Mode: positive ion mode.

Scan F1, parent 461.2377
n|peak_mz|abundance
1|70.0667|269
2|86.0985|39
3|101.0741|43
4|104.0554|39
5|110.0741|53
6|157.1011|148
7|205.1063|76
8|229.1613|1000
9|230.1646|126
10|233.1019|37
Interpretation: Best ion formula, uncertain: C21H34N4NaO6+. This ion alone may not settle the call. tR 154 s.
Peak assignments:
- 157.1011 = C12H13+

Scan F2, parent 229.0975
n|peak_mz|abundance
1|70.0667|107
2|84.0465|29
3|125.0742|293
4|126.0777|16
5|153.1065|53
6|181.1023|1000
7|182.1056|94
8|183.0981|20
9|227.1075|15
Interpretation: Best ion formula, uncertain: C13H13N2O2+. The call may need more than this one scan. Much of the strong signal is not assigned to this ion. tR 153 s.

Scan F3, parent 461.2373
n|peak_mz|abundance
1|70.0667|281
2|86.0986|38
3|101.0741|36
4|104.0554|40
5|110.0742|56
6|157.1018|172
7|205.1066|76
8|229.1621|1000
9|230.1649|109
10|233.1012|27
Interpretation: Best ion formula, uncertain: C21H34N4NaO6+. This ion alone may not settle the call. tR 157 s.
Peak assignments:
- 157.1018 = C12H13+

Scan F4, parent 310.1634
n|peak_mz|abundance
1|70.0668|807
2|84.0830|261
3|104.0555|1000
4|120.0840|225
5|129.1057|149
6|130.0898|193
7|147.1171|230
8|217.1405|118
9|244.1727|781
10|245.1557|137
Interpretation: Best ion formula, uncertain: C16H24NO5+. May be an in-source fragment. Much of the strong signal is not assigned to this ion. tR 155 s.

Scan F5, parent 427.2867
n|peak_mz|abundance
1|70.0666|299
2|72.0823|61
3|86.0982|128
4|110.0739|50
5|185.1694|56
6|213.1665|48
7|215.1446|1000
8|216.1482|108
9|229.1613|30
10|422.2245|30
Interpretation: Likely formula C21H38N4O5 ([M+H]+, ion C21H39N4O5+). This scan alone may not settle the call. tR 144 s.
Peak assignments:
- 215.1446 = C15H19O+

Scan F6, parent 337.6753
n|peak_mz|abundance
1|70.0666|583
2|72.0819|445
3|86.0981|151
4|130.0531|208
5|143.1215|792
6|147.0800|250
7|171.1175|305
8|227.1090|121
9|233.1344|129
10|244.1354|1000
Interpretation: Low-mass fragments fit 72.0819 C4H10N+. tR 144 s.

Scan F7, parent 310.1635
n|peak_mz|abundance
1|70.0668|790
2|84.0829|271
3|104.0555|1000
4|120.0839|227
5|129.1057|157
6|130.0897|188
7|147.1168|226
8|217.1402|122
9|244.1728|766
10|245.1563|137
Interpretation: Best ion formula, uncertain: C16H24NO5+. May be an in-source fragment. Much of the strong signal is not assigned to this ion. tR 153 s.

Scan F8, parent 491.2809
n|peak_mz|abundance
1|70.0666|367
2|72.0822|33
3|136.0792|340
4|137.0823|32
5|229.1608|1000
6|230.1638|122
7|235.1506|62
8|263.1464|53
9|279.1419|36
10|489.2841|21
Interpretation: The ion is C25H39N4O6+. This scan alone may not settle the call. tR 145 s.

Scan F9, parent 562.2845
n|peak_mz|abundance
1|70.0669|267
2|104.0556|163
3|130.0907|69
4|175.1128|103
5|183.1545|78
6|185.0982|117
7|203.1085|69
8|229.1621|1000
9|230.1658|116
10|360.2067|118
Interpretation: Best ion formula, uncertain: C24H44N5O8S+. This scan alone may not settle the call. tR 158 s.
Peak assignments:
- 185.0982 = C10H17OS+
- 175.1128 = C12H15O+

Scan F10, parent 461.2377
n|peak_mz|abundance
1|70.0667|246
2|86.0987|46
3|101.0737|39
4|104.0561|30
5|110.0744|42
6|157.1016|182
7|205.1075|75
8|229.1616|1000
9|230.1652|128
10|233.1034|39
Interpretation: Best ion formula, uncertain: C21H34N4NaO6+. This ion alone may not settle the call. tR 155 s.
Peak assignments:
- 157.1016 = C12H13+

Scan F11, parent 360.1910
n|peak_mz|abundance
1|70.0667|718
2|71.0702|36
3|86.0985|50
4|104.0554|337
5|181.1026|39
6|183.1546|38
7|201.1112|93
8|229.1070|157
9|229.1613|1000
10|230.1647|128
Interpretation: The ion is C19H26N3O4+. This scan alone may not settle the call. Much of the strong signal is not assigned to this ion. tR 149 s.

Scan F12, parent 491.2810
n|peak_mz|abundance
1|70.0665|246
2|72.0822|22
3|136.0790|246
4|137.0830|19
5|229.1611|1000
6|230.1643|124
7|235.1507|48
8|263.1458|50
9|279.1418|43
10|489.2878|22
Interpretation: The ion is C25H39N4O6+. This scan alone may not settle the call. Much of the strong signal is not assigned to this ion. tR 146 s.

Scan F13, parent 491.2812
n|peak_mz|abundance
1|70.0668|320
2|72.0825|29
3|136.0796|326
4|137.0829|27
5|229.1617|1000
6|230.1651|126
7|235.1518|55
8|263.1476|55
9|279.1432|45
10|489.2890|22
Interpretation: The ion is C25H39N4O6+. This scan alone may not settle the call. Much of the strong signal is not assigned to this ion. tR 159 s.

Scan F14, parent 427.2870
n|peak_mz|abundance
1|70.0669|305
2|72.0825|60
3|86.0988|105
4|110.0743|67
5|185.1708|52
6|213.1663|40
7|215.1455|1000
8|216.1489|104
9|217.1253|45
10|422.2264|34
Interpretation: Best ion formula, uncertain: C21H39N4O5+. This scan alone may not settle the call. Much of the strong signal is not assigned to this ion. tR 159 s.

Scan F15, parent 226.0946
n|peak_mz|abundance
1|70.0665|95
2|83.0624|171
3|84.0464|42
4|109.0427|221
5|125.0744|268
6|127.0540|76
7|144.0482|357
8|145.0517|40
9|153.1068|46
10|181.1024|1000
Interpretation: Low-mass fragments fit 127.0540 C10H7+, 70.0665 C4H8N+. tR 153 s.

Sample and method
Organism: Burkholderia
MS platform: impact
Strain: Burkholderia cenocepacia J2315 hmgA variant
Extract: solid-phase extraction
Medium: LB
Genotype: hmgA variant
Time: 48 h
Study: Burkholderia trimethoprim LB
